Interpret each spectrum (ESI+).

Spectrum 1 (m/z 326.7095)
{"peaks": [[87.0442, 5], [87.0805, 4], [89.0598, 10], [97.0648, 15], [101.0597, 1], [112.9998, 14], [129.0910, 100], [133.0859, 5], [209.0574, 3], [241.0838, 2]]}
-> Low-mass fragments fit 97.0648 C6H9O+, 89.0598 C4H9O2+, 87.0442 C4H7O2+. Elutes at 4.7 min.

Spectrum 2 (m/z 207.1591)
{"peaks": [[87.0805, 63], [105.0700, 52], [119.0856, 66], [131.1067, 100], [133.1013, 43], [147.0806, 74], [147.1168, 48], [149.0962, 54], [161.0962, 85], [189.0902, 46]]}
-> Tentative composition C10H23O4+. Elutes at 4.8 min.

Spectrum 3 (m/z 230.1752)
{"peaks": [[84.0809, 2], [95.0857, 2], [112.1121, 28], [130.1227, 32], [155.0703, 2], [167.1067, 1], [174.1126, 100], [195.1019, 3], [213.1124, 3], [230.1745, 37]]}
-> [M+H]+ of C12H23NO3, probably Icaridin, CCC(C)OC(=O)N1CCCCC1CCO. Likely class: Piperidines. Elutes at 4.7 min.
Candidates for C12H23NO3 [M+H]+, with the chance of each: Icaridin, CCC(C)OC(=O)N1CCCCC1CCO: 81% | something else: 19%
Peaks: 112.1121 = C7H14N+ | 130.1227 = C7H16NO+ | 174.1126 = C8H16NO3+ | 230.1745 = C12H24NO3+ precursor

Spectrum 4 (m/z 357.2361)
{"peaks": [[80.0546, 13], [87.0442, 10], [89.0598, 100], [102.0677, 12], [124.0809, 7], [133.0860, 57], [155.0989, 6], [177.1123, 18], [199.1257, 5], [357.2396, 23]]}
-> Low-mass fragments fit 133.0860 C6H13O3+, 89.0598 C4H9O2+, 87.0442 C4H7O2+. Often a marker: 133.0860 (polyethylene glycol unit), 89.0598 (polyethylene glycol unit); isomers are possible. Elutes at 4.8 min.

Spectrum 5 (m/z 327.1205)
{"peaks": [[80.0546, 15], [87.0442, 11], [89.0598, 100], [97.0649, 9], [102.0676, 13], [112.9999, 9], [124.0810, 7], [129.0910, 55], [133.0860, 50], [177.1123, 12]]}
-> Formula candidates: C12H24O8P+ 0.39; C17H20NaO5+ 0.16. Low-mass fragments fit 133.0860 C6H13O3+, 129.0910 C7H13O2+, 97.0649 C6H9O+, 89.0598 C4H9O2+, 87.0442 C4H7O2+. Often a marker: 133.0860 (polyethylene glycol unit), 89.0598 (polyethylene glycol unit); isomers are possible. Elutes at 4.8 min.

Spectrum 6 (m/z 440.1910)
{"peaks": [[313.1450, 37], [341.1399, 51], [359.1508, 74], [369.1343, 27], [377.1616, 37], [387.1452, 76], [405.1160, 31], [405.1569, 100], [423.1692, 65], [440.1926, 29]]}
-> Likely formula C21H26O9 ([M+NH4]+, ion C21H30NO9+). Elutes at 4.9 min.

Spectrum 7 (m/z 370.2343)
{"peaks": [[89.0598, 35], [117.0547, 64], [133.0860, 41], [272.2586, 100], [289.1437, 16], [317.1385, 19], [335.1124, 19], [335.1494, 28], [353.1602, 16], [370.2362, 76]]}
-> Mass differences fit H3PO4 to 272.2586. Low-mass fragments fit 133.0860 C6H13O3+, 117.0547 C5H9O3+, 89.0598 C4H9O2+. Often a marker: 133.0860 (polyethylene glycol unit), 89.0598 (polyethylene glycol unit); isomers are possible. Elutes at 4.7 min.

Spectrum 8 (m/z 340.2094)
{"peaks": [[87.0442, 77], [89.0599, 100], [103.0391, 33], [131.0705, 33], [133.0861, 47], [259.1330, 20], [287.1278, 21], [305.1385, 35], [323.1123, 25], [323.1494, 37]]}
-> Low-mass fragments fit 133.0861 C6H13O3+, 131.0705 C6H11O3+, 103.0391 C4H7O3+, 89.0599 C4H9O2+, 87.0442 C4H7O2+. Often a marker: 133.0861 (polyethylene glycol unit), 89.0599 (polyethylene glycol unit); isomers are possible. Elutes at 4.9 min.

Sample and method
Source given for the study: environmental samples
MS platform: Q Exactive
Study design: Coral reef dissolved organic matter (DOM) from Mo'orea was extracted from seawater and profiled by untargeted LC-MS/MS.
Run details: setting: coral reef, Mo'orea; method: Q Exactive LC-MS/MS, PPL extract; material: seawater DOM (PPL extract)
Data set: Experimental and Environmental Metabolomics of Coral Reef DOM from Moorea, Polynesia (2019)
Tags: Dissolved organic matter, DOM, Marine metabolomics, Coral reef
